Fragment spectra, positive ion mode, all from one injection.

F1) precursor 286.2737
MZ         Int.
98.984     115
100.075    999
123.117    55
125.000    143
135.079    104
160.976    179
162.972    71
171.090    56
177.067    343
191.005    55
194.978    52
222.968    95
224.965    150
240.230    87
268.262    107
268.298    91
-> Ion C17H36NO2+, likely [M+H]+ of C17H35NO2; structure open. RT = 27.1 min.
Fragment ions: 100.075 C5H10NO+ (C12H26O lost); 123.117 C9H15+ (C8H21NO2 lost); 240.230 C15H30NO+ (C2H6O lost); 268.262 C17H34NO+ (H2O lost)

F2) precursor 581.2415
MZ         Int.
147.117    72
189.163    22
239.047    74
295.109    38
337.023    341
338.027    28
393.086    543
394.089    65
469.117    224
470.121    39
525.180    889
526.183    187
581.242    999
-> Precursor loses C4H8 to 525.180. By mass alone: 147.117 C11H15+. No confident formula. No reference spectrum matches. RT = 24.7 min

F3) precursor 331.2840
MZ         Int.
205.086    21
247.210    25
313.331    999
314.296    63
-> Best ion formula, uncertain: C19H39O4+. A better scan would help confirm this. Some main peaks are unassigned, so the spectrum may be mixed. RT = 26.4 min

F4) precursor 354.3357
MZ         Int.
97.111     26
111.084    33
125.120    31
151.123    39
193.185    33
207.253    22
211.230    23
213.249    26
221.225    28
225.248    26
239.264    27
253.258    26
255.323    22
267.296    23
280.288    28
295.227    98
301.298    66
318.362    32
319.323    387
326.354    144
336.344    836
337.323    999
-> Best ion formula, uncertain: C22H44NO2+. Some main peaks are unassigned, so the spectrum may be mixed. RT = 26.2 min

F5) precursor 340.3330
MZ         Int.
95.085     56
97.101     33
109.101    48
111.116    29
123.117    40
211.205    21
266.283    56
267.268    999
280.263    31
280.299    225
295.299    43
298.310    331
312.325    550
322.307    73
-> By mass alone: 95.085 C7H11+. Candidate ion formulas, none certain: C20H42N3O+ 0.13. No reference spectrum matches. RT = 26.5 min

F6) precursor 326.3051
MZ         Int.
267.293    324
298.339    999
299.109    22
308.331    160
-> Best ion formula, uncertain: C20H40NO2+. Some main peaks are unassigned, so the spectrum may be mixed. RT = 25.6 min

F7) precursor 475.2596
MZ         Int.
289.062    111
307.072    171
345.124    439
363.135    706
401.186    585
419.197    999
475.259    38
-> Precursor loses C4H8 to 419.197. Candidate ion formulas, none certain: C27H40O5P+ 0.51; C29H35N2O4+ 0.24. Top candidate: [M+H]+ of C27H39O5P. Assuming C27H40O5P+: fragment formulas: 419.197 C23H32O5P+, 401.186 C23H30O4P+, 363.135 C19H24O5P+, 345.124 C19H22O4P+, 307.072 C15H16O5P+, 289.062 C15H14O4P+. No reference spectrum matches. RT = 25.0 min

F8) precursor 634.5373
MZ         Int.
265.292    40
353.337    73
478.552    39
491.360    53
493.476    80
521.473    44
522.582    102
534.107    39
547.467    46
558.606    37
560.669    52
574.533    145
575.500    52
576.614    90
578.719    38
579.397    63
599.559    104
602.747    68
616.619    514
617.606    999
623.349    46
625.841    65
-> Best ion formula, uncertain: C39H72NO5+. A better scan would help confirm this. Some main peaks are unassigned, so the spectrum may be mixed. RT = 26.6 min

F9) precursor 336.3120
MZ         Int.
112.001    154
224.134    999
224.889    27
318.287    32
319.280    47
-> Ion formula C19H38N5+; adduct and structure open. A better scan would help confirm this. Some main peaks are unassigned, so the spectrum may be mixed. RT = 24.6 min

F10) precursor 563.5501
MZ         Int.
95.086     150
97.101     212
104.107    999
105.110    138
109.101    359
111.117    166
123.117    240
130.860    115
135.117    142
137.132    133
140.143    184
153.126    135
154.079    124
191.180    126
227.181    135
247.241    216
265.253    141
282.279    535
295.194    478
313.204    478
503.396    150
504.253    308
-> A weak lead: FA 18:1 amide, C18H35NO, [2M+H]+. This ion alone may not settle the call. RT = 26.4 min.
Fragment ions: 95.086 C7H11+; 97.101 C7H13+; 104.107 C5H14NO+; 109.101 C8H13+; 111.117 C8H15+; 123.117 C9H15+; 135.117 C10H15+; 137.132 C10H17+; 140.143 C9H18N+; 191.180 C14H23+; 247.241 C18H31+; 265.253 C18H33O+; 282.279 C18H36NO+

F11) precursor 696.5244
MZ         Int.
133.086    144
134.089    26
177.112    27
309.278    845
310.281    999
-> Ion formula C36H74NO11+; adduct and structure open. Some main peaks are unassigned, so the spectrum may be mixed. RT = 25.9 min

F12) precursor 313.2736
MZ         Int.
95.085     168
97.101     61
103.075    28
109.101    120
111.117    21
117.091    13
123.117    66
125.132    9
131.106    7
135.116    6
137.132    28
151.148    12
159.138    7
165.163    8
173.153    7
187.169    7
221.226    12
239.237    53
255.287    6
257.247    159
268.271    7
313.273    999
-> Likely the lipid MG 16:0 (C19H38O4, [M+H-H2O]+). RT = 26.3 min.
Fragment ions: 95.085 C7H11+; 97.101 C7H13+; 103.075 C5H11O2+; 109.101 C8H13+; 111.117 C8H15+; 117.091 C6H13O2+ (C13H24O lost); 123.117 C9H15+ (C10H22O3 lost); 125.132 C9H17+ (C10H20O3 lost); 131.106 C7H15O2+ (C12H22O lost); 137.132 C10H17+ (C9H20O3 lost); 151.148 C11H19+ (C8H18O3 lost); 159.138 C9H19O2+ (C10H18O lost); 165.163 C12H21+ (C7H16O3 lost); 173.153 C10H21O2+ (C9H16O lost); 221.226 C16H29+ (C3H8O3 lost); 239.237 C16H31O+ (C3H6O2 lost); 257.247 C16H33O2+ (C3H4O lost); 313.273 C19H37O3+ precursor

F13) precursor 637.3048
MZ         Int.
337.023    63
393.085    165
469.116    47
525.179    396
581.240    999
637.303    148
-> Best ion formula, uncertain: C33H51O8P2+. This ion alone may not settle the call. RT = 24.5 min.
Fragment ions: 337.023 C11H15O8P2+; 393.085 C15H23O8P2+; 469.116 C21H27O8P2+ (C12H24 lost); 525.179 C25H35O8P2+ (C8H16 lost); 581.240 C29H43O8P2+ (C4H8 lost); 637.303 C33H51O8P2+ precursor

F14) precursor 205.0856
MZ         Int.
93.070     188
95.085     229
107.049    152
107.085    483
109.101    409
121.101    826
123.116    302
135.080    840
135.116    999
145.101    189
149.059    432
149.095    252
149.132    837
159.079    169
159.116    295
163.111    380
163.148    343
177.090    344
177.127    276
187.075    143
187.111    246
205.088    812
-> Ion formula C12H13O3+; adduct and structure open. RT = 26.5 min

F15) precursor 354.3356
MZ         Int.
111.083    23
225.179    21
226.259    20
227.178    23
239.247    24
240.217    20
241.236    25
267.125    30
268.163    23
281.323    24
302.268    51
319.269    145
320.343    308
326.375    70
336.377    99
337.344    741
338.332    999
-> Best ion formula, uncertain: C22H44NO2+. A better scan would help confirm this. Some main peaks are unassigned, so the spectrum may be mixed. RT = 25.7 min

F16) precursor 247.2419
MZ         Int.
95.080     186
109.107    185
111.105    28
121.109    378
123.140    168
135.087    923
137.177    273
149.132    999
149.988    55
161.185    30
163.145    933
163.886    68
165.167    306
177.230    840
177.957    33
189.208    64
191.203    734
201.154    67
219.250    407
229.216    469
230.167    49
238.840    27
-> Best ion formula, uncertain: C18H31+. Some main peaks are unassigned, so the spectrum may be mixed. RT = 26.7 min

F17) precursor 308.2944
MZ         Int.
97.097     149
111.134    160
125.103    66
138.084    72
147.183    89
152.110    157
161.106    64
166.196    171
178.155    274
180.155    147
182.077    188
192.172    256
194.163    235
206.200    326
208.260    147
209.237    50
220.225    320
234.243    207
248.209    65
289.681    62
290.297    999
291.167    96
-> Ion formula C20H38NO+; adduct and structure open. A better scan would help confirm this. RT = 26.1 min

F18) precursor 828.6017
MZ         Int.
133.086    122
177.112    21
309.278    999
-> [M+NH4]+ of C42H82O14; a weak lead is CCCCCCCCC=CCCCCCCCC(=O)OCCOCCOCCOCCOCCOCCOCCOCCOCCOCCOCCOCCO or something close to it. RT = 24.9 min.
Fragment ions: 133.086 C6H13O3+; 309.278 C20H37O2+
Chance of each structure for C42H82O14 [M+NH4]+: 0.36 CCCCCCCCC=CCCCCCCCC(=O)OCCOCCOCCOCCOCCOCCOCCOCCOCCOCCOCCOCCO; 0.13 CCCCCCCCC=CCCCCCCCC(=O)C(O)COCCOCCOCCOCCOCCOCCOCCOCCOCCOCCOCCO; 0.51 none of these

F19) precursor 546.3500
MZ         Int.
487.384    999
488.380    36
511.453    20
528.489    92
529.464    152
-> Ion formula C26H54NNaO7P+; adduct and structure open. A better scan would help confirm this. RT = 26.4 min

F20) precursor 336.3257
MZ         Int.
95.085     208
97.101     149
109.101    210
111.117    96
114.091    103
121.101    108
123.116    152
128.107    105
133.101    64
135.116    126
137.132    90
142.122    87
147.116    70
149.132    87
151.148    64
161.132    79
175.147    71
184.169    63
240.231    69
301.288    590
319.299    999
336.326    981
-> A weak lead: FA 22:2 amide, C22H41NO, [M+H]+. RT = 25.7 min.
Fragment ions: 95.085 C7H11+; 97.101 C7H13+; 109.101 C8H13+; 111.117 C8H15+; 114.091 C6H12NO+; 121.101 C9H13+; 123.116 C9H15+; 128.107 C7H14NO+; 133.101 C10H13+; 135.116 C10H15+; 137.132 C10H17+ (C12H25NO lost); 142.122 C8H16NO+ (C14H26 lost); 147.116 C11H15+ (C11H27NO lost); 149.132 C11H17+ (C11H25NO lost); 151.148 C11H19+ (C11H23NO lost); 161.132 C12H17+ (C10H25NO lost); 175.147 C13H19+ (C9H23NO lost); 184.169 C11H22NO+ (C11H20 lost); 240.231 C15H30NO+ (C7H12 lost); 301.288 C22H37+ (H2O + NH3 lost); 319.299 C22H39O+ (NH3 lost); 336.326 C22H42NO+ precursor

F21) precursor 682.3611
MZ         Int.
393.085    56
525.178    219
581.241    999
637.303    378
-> Precursor loses C2H7N to 637.303. Candidate ion formulas, none certain: C35H56NO10S+ 0.21; C31H56NO15+ 0.17. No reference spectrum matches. RT = 24.9 min

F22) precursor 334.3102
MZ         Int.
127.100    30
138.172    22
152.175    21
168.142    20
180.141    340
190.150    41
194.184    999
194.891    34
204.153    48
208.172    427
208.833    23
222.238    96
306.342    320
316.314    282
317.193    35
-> Ion formula C22H40NO+; adduct and structure open. A better scan would help confirm this. Some main peaks are unassigned, so the spectrum may be mixed. RT = 26.8 min

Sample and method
Species: Homo sapiens
Instrument: LTQ Orbitrap Velos
Study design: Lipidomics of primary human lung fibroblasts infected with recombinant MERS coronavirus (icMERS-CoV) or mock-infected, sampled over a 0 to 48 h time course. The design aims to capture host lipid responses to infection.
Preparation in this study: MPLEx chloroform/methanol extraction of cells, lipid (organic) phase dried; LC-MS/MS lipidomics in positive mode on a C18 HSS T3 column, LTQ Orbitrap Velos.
Time: 24 h
Treatment: icMERS-CoV infection
Material: primary lung fibroblasts
Method: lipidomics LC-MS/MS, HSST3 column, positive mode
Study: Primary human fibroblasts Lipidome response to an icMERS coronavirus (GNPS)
